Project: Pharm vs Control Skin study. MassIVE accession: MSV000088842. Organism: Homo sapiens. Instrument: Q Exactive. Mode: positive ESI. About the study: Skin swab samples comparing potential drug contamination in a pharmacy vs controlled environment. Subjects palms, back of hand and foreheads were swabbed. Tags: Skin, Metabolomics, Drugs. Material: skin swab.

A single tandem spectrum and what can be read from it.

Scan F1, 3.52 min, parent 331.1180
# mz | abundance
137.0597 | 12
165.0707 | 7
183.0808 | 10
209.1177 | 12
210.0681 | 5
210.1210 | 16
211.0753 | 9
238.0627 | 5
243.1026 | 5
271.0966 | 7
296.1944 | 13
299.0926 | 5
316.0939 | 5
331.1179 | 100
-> Likely formula C18H18O6 ([M+H]+, ion C18H19O6+). This scan alone may not settle the call. Estimated probability 0.78.
Ranked candidates for C18H18O6 [M+H]+: COc1cc(C(C=O)=Cc2cc(OC)c(O)c(OC)c2)ccc1O (in silico), p=0.15 | Dehydrodiveratraldehyde, COc1cc(C=O)cc(-c2cc(C=O)cc(OC)c2OC)c1OC, p=0.06 | not listed, p=0.79
Assigned peaks: 331.1179: C18H19O6+ (precursor) | 316.0939: C17H16O6+• | 299.0926: C17H15O5+ | 271.0966: C16H15O4+ | 243.1026: C15H15O3+ | 238.0627: C15H10O3+• | 211.0753: C14H11O2+ | 210.0681: C14H10O2+• | 183.0808: C13H11O+ | 165.0707: C13H9+ | 137.0597: C8H9O2+
